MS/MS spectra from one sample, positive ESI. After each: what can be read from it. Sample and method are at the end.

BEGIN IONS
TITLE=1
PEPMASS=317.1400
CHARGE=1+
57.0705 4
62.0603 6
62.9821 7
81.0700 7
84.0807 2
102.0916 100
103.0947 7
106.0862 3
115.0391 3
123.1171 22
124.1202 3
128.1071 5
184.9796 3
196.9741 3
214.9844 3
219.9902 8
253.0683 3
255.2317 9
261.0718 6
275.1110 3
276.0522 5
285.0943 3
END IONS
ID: Small ions: 123.1171 C9H15+, 81.0700 C6H9+, 62.0603 C2H8NO+. Observed at 204 s.

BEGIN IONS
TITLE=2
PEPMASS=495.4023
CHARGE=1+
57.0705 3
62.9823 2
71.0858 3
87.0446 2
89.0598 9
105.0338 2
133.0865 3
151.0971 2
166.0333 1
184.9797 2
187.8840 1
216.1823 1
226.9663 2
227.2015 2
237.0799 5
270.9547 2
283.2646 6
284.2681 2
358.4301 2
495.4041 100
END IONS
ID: Small ions: 133.0865 C6H13O3+, 89.0598 C4H9O2+, 87.0446 C4H7O2+, 71.0858 C5H11+, 57.0705 C4H9+. Commonly read as 133.0865 (polyethylene glycol unit), 89.0598 (polyethylene glycol unit), though other structures fit. Observed at 204 s.

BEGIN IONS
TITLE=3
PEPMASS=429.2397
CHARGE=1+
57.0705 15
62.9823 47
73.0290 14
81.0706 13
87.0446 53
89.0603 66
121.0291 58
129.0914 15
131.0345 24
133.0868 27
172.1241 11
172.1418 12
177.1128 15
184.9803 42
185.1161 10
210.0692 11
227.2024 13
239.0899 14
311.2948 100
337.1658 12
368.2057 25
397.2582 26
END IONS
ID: Small ions: 133.0868 C6H13O3+, 89.0603 C4H9O2+, 87.0446 C4H7O2+, 81.0706 C6H9+, 73.0290 C3H5O2+, 57.0705 C4H9+. Commonly read as 133.0868 (polyethylene glycol unit), 89.0603 (polyethylene glycol unit), though other structures fit. Observed at 205 s.

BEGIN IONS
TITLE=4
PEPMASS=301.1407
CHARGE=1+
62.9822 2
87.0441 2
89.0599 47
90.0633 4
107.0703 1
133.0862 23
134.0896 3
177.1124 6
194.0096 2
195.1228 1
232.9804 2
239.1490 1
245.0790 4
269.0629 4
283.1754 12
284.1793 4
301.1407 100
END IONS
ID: Small ions: 89.0599 C4H9O2+. Commonly read as 89.0599 (polyethylene glycol unit), though other structures fit. Formula candidates: C11H26O7P+ (score 0.23, explains 56%). Observed at 206 s.

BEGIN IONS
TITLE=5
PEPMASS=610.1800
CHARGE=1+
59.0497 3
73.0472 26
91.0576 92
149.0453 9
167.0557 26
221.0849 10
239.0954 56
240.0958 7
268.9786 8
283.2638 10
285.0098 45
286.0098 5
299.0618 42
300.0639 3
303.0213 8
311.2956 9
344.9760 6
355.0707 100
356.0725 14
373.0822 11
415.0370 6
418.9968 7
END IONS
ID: Likely siloxane background ion. Observed at 206 s.

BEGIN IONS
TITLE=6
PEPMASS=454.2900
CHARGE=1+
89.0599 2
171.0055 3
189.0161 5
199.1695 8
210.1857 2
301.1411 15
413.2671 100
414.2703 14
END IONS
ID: Formula candidates: C21H45NO7P+ (score 0.11, explains 84%). Observed at 207 s.

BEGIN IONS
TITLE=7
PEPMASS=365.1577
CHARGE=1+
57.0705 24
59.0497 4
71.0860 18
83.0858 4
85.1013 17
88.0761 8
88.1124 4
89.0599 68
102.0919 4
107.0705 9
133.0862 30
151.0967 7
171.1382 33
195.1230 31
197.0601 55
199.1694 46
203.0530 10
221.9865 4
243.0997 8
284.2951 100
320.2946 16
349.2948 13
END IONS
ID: Small ions: 107.0705 C4H11O3+, 89.0599 C4H9O2+, 88.0761 C4H10NO+, 85.1013 C6H13+, 71.0860 C5H11+, 57.0705 C4H9+. Commonly read as 89.0599 (polyethylene glycol unit), though other structures fit. Observed at 207 s.

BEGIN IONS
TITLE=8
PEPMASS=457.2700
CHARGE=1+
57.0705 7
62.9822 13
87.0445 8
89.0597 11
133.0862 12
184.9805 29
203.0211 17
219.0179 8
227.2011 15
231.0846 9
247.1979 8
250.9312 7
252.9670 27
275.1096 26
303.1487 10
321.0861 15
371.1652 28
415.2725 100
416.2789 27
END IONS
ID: Ion formula probably C26H42KO4+. Another ion of the same compound would help confirm this. Observed at 208 s.

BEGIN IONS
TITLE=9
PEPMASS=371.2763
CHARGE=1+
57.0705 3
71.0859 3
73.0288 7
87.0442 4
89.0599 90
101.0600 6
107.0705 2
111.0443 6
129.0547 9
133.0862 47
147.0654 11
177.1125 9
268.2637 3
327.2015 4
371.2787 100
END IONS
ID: C19H40NaO5+; most likely C19H40O5 as [M+Na]+. No structure assigned. Observed at 209 s.
Structure candidates for C19H40O5 [M+Na]+, most likely first: 9% 3-(2-hydroxy-3-tridecoxypropoxy)propane-1,2-diol, CCCCCCCCCCCCCOCC(O)COCC(O)CO; 3% 2-[2-[2-(2-undecoxyethoxy)ethoxy]ethoxy]ethanol, CCCCCCCCCCCOCCOCCOCCOCCO; 88% not listed
Peak formulas, by exact mass: m/z 73.0288 C3H5O2+; m/z 87.0442 C4H7O2+; m/z 101.0600 C5H9O2+; m/z 111.0443 C6H7O2+; m/z 129.0547 C6H9O3+; m/z 147.0654 C6H11O4+; m/z 371.2787 C19H40NaO5+ (precursor)

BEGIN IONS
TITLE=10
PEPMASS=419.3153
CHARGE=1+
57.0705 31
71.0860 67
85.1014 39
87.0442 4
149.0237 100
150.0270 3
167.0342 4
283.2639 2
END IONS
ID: C26H43O4+; most likely C26H42O4 as [M+H]+. No structure assigned. Observed at 209 s.
Structure candidates for C26H42O4 [M+H]+, most likely first: 30% Diisononyl phthalate, CC(C)CCCCCCOC(=O)c1ccccc1C(=O)OCCCCCCC(C)C; 5% Bis(3,5,5-trimethylhexyl) phthalate, CC(CCOC(=O)c1ccccc1C(=O)OCCC(C)CC(C)(C)C)CC(C)(C)C; 3% bis(2,4-dimethylheptyl) benzene-1,2-dicarboxylate, CCCC(C)CC(C)COC(=O)c1ccccc1C(=O)OCC(C)CC(C)CCC; 62% not listed
Peak formulas, by exact mass: m/z 57.0705 C4H9+; m/z 71.0860 C5H11+; m/z 85.1014 C6H13+; m/z 149.0237 C8H5O3+

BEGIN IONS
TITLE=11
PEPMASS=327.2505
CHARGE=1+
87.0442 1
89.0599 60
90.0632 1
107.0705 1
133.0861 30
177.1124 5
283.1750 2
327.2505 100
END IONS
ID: Ion formula probably C17H36NaO4+. Observed at 210 s.

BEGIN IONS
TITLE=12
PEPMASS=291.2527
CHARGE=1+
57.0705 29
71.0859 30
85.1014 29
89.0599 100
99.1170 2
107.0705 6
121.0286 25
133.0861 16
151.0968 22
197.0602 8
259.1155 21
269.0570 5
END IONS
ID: [M+H]+ of C16H34O4; a weak lead is 2-[2-(2-decoxyethoxy)ethoxy]ethanol, CCCCCCCCCCOCCOCCOCCO or something close to it. Class: Organooxygen compounds. Observed at 210 s.
Structure candidates for C16H34O4 [M+H]+, most likely first: 32% 2-[2-(2-decoxyethoxy)ethoxy]ethanol, CCCCCCCCCCOCCOCCOCCO; 4% 2-[2-(2-decan-2-yloxyethoxy)ethoxy]ethanol, CCCCCCCCC(C)OCCOCCOCCO; 64% not listed
Peak formulas, by exact mass: m/z 57.0705 C4H9+; m/z 71.0859 C5H11+; m/z 85.1014 C6H13+; m/z 107.0705 C4H11O3+ (C12H24O lost); m/z 151.0968 C6H15O4+ (C10H20 lost)

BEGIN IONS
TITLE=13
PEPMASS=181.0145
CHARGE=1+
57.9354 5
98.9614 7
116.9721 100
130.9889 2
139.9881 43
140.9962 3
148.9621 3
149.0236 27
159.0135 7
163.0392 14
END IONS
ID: Likely inorganic or metal-containing ion. Observed at 210 s.

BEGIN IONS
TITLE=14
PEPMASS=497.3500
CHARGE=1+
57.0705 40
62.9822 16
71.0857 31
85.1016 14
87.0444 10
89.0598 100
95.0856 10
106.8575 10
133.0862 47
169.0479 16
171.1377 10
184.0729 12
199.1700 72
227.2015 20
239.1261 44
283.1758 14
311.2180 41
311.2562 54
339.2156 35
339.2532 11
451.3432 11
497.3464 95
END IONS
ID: Mass differences fit CH2O2 to 451.3432. Small ions: 95.0856 C7H11+, 89.0598 C4H9O2+, 87.0444 C4H7O2+, 85.1016 C6H13+, 71.0857 C5H11+, 57.0705 C4H9+. Commonly read as 89.0598 (polyethylene glycol unit), though other structures fit. Observed at 211 s.

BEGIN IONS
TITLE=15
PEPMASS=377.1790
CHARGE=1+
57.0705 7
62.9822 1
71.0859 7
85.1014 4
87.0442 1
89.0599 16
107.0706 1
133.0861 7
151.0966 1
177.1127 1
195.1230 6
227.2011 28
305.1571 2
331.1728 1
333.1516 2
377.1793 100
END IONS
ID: Small ions: 107.0706 C4H11O3+, 89.0599 C4H9O2+, 85.1014 C6H13+, 71.0859 C5H11+, 57.0705 C4H9+. Commonly read as 89.0599 (polyethylene glycol unit), though other structures fit. Formula candidates: C17H29O9+ (score 0.34, explains 85%); C15H30NaO9+ (score 0.33, explains 98%). Observed at 212 s.

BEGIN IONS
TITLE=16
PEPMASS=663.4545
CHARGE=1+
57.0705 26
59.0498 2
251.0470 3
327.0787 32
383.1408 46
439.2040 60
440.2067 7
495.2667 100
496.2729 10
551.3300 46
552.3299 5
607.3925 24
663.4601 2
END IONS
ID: [M+H]+ of C42H63O4P; probably Tris(2,4-di-tert-butylphenyl)phosphate, CC(C)(C)c1ccc(OP(=O)(Oc2ccc(C(C)(C)C)cc2C(C)(C)C)Oc2ccc(C(C)(C)C)cc2C(C)(C)C)c(C(C)(C)C)c1 or a near isomer. Observed at 212 s.
Structure candidates for C42H63O4P [M+H]+, most likely first: 41% Tris(2,4-di-tert-butylphenyl)phosphate, CC(C)(C)c1ccc(OP(=O)(Oc2ccc(C(C)(C)C)cc2C(C)(C)C)Oc2ccc(C(C)(C)C)cc2C(C)(C)C)c(C(C)(C)C)c1; 59% not listed
Peak formulas, by exact mass: m/z 57.0705 C4H9+; m/z 327.0787 C18H16O4P+; m/z 383.1408 C22H24O4P+; m/z 439.2040 C26H32O4P+; m/z 495.2667 C30H40O4P+ (C12H24 lost); m/z 551.3300 C34H48O4P+ (C8H16 lost); m/z 607.3925 C38H56O4P+ (C4H8 lost); m/z 663.4601 C42H64O4P+ (precursor)

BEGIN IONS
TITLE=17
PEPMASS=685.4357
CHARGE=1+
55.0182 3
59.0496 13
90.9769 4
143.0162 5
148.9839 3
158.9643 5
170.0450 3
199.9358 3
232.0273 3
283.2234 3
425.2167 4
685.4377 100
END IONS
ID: Ion formula C42H63NaO4P+; adduct and structure open. Another ion of the same compound would help confirm this. Observed at 213 s.

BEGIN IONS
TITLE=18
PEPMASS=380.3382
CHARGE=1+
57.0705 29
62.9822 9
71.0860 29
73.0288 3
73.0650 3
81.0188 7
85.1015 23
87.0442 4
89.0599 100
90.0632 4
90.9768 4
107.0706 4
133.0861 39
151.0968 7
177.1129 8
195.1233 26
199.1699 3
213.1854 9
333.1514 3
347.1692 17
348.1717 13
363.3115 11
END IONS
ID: [M+NH4]+ of C20H42O5; probably 3,6,9,12-Tetraoxatetracosan-1-ol, CCCCCCCCCCCCOCCOCCOCCOCCO or a near isomer. Class: Organooxygen compounds. Observed at 213 s.
Structure candidates for C20H42O5 [M+NH4]+, most likely first: 78% 3,6,9,12-Tetraoxatetracosan-1-ol, CCCCCCCCCCCCOCCOCCOCCOCCO; 5% 2-[2-[2-[2-(5-methylundecoxy)ethoxy]ethoxy]ethoxy]ethanol, CCCCCCC(C)CCCCOCCOCCOCCOCCO; 17% not listed
Peak formulas, by exact mass: m/z 57.0705 C4H9+; m/z 71.0860 C5H11+; m/z 81.0188 CH5O4+; m/z 85.1015 C6H13+; m/z 107.0706 C4H11O3+; m/z 151.0968 C6H15O4+; m/z 195.1233 C8H19O5+ (C12H27N lost); m/z 363.3115 C20H43O5+ (NH3 lost)

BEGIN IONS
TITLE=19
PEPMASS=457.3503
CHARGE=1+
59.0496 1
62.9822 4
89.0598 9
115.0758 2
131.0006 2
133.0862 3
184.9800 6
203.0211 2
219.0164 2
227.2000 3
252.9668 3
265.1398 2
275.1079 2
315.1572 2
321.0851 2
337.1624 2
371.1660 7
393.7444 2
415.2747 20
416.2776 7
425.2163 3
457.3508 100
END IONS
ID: Small ions: 89.0598 C4H9O2+, 59.0496 C3H7O+. Commonly read as 89.0598 (polyethylene glycol unit), though other structures fit. Observed at 214 s.

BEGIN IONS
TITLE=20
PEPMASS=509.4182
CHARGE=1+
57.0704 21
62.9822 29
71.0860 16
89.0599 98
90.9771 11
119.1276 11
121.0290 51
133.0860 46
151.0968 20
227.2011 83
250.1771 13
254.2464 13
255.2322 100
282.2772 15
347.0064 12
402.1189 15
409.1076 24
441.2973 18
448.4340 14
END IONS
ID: Small ions: 89.0599 C4H9O2+, 71.0860 C5H11+, 57.0704 C4H9+. Commonly read as 89.0599 (polyethylene glycol unit), though other structures fit. Observed at 214 s.

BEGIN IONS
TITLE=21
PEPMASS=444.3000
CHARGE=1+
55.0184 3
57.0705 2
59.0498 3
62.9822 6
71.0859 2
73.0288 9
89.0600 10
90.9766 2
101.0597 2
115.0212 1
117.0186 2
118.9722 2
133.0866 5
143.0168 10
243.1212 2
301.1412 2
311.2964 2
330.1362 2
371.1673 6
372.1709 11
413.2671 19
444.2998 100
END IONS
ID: Small ions: 133.0866 C6H13O3+, 89.0600 C4H9O2+, 73.0288 C3H5O2+, 71.0859 C5H11+, 59.0498 C3H7O+, 57.0705 C4H9+, 55.0184 C3H3O+. Commonly read as 133.0866 (polyethylene glycol unit), 89.0600 (polyethylene glycol unit), though other structures fit. Observed at 218 s.

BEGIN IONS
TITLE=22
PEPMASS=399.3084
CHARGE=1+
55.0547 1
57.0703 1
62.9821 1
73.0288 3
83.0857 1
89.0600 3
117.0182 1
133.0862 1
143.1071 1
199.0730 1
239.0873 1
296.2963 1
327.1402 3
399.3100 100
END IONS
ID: Small ions: 89.0600 C4H9O2+, 83.0857 C6H11+, 73.0288 C3H5O2+, 57.0703 C4H9+, 55.0547 C4H7+. Commonly read as 89.0600 (polyethylene glycol unit), though other structures fit. Observed at 218 s.

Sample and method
Mass spectrometer: Q Exactive
Study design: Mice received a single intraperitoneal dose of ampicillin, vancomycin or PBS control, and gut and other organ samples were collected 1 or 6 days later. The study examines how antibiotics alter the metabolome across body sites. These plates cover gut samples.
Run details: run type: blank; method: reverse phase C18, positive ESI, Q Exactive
Project: ABX 3D Mouse Plates 1-16
Keywords: 3DMouse
Repository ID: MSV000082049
